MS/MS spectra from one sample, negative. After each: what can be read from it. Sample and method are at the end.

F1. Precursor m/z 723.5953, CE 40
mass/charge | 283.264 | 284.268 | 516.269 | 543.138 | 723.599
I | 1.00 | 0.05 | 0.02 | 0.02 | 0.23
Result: Formula candidates: C47H79O5- (52% of fragment height). Elutes at 2.8 min.

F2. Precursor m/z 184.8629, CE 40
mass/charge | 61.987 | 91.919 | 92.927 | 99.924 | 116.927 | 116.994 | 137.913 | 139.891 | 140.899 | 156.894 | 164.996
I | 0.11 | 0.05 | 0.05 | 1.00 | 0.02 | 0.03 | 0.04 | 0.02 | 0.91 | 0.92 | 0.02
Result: Likely inorganic or metal-containing ion. The spectrum may be mixed. Elutes at 2.8 min.

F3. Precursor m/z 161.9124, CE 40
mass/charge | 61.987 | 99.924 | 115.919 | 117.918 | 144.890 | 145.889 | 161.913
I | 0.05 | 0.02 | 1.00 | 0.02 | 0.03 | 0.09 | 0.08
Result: Likely inorganic or metal-containing ion. The spectrum may be mixed. Elutes at 2.8 min.

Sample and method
Organism: Mus musculus
Acquired on: Thermo Q Exactive Plus Orbitrap
Time: 8 weeks post-surgery
Material: heart
Genotype: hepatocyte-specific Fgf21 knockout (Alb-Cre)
Treatment: transverse aortic constriction
Method: negative ion mode, reversed phase C18
Title: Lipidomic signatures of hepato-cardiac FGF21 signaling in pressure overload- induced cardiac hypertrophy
